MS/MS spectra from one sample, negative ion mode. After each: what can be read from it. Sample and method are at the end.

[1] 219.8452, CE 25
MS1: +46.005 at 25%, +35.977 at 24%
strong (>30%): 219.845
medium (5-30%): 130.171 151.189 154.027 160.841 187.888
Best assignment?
Reads as inorganic or metal-containing ion. This scan alone may not settle the call. Confidence 0.78. Observed at 4.9 min.

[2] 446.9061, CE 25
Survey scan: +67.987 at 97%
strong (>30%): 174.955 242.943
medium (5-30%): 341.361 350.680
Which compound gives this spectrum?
Reads as inorganic or metal-containing ion. Confidence 0.65. Observed at 4.9 min.

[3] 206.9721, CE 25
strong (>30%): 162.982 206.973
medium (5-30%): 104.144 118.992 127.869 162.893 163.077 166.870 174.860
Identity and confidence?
Reads as inorganic or metal-containing ion. Confidence 0.80. Observed at 4.9 min.

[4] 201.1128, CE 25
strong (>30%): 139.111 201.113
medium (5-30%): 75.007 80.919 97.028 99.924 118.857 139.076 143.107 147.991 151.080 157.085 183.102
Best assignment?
Tentative composition C10H17O4-. The spectrum may be mixed. Observed at 5.0 min.

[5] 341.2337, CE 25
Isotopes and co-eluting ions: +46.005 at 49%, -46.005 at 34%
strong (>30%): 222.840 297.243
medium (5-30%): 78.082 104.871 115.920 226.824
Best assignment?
Tentative composition C19H33O5-. Much of the strong signal is not assigned to this ion. Observed at 5.0 min.

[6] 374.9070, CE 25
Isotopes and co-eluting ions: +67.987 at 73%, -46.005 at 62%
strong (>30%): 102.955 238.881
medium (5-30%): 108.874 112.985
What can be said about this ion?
Reads as salt cluster ion (C5H5O10ClNa5-). This scan alone may not settle the call. Confidence 0.95. Observed at 5.0 min.

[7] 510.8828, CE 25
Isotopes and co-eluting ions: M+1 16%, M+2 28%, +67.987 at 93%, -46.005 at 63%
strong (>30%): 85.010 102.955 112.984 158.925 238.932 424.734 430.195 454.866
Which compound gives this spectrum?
Reads as inorganic or metal-containing ion. Confidence 0.65. Observed at 5.0 min.

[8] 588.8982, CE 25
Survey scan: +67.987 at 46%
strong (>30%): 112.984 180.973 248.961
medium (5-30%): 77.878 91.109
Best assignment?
Reads as inorganic or metal-containing ion. Confidence 0.65. Observed at 5.0 min.

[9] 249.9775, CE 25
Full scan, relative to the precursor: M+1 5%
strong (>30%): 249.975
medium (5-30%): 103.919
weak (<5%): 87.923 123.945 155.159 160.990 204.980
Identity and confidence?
Reads as inorganic or metal-containing ion. Confidence 0.80. Observed at 5.0 min.

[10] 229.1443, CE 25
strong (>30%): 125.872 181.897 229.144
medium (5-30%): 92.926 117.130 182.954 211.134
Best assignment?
Tentative composition C12H21O4-. Observed at 5.0 min.

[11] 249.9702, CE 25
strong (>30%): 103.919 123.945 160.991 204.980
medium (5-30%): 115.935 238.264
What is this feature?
Reads as inorganic or metal-containing ion. Confidence 0.80. The spectrum may be mixed. Observed at 5.0 min.

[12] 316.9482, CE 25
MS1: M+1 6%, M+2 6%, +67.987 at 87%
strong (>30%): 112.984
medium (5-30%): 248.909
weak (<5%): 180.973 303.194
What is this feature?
Reads as inorganic or metal-containing ion. Confidence 0.80. Observed at 5.0 min.

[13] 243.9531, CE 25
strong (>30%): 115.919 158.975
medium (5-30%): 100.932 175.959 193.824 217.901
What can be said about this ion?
Reads as inorganic or metal-containing ion. Confidence 0.80. Observed at 5.0 min.

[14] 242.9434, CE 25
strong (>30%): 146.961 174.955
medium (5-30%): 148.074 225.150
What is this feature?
Reads as inorganic or metal-containing ion. This scan alone may not settle the call. Confidence 0.78. The spectrum may be mixed. Observed at 5.0 min.

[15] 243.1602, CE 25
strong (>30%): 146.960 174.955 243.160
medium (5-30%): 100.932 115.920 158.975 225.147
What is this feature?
Tentative composition C13H23O4-. Much of the strong signal is not assigned to this ion. The spectrum may be mixed. Observed at 5.0 min.

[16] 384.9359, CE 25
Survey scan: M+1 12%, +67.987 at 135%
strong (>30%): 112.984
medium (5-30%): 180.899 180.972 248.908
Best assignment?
Reads as salt cluster ion (C6O6F9Na2-). Confidence 0.94. Observed at 5.0 min.

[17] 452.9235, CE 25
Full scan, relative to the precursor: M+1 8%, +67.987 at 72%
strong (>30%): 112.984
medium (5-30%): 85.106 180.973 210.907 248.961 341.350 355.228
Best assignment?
Reads as inorganic or metal-containing ion. Confidence 0.80. Observed at 5.0 min.

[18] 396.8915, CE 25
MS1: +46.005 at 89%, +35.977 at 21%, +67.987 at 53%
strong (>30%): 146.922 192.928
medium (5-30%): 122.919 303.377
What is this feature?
Reads as inorganic or metal-containing ion. Confidence 0.65. Observed at 5.0 min.

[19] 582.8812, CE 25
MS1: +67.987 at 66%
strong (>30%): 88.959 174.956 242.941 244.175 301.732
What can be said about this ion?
Reads as inorganic or metal-containing ion. Confidence 0.65. Observed at 5.0 min.

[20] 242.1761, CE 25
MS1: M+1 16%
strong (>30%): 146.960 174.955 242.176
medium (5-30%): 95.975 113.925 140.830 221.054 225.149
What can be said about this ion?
Tentative composition C13H24NO3-. The call may need more than this one scan. Much of the strong signal is not assigned to this ion. Observed at 5.1 min.

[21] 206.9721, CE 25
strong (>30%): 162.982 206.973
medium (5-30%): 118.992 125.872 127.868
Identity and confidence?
Reads as inorganic or metal-containing ion. Confidence 0.80. Observed at 5.1 min.

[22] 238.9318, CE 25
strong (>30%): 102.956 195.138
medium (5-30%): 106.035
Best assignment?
Reads as inorganic or metal-containing ion. This scan alone may not settle the call. Confidence 0.78. The spectrum may be mixed. Observed at 5.1 min.

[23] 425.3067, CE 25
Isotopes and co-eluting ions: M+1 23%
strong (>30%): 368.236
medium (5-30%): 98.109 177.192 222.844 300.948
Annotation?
Formula candidates: C28H41O3- 0.34. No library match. Observed at 5.1 min.

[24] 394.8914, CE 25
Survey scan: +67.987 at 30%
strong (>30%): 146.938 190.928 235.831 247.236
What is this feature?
Reads as inorganic or metal-containing ion. Confidence 0.65. Observed at 5.1 min.

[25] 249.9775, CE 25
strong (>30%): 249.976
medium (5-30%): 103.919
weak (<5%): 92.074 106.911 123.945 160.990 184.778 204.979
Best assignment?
Reads as inorganic or metal-containing ion. Confidence 0.80. Observed at 5.1 min.

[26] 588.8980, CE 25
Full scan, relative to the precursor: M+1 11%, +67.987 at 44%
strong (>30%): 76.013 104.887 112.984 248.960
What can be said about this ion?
Reads as inorganic or metal-containing ion. Confidence 0.65. Observed at 5.1 min.

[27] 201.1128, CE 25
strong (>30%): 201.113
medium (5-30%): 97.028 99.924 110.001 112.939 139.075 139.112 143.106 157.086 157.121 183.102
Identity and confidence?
Tentative composition C10H17O4-. This scan alone may not settle the call. The spectrum may be mixed. Observed at 5.1 min.

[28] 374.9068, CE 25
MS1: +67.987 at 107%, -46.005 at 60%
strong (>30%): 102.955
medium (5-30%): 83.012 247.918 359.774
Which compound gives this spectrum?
Reads as inorganic or metal-containing ion. Confidence 0.65. Observed at 5.1 min.

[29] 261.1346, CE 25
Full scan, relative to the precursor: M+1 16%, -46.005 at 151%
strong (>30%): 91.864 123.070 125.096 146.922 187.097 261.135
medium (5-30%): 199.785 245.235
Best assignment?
Tentative composition C12H21O6-. Observed at 5.1 min.

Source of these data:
Species: Homo sapiens
MS platform: Thermo Q Exactive Orbitrap
Sample metadata: blank injection
Strain: RCC4
Medium: DMEM with 10% fetal bovine serum
Method: negative ion mode
Genotype: control shRNA (shNC)
Material: renal cancer cells
Extract: methanol-chloroform lipid extraction
Title: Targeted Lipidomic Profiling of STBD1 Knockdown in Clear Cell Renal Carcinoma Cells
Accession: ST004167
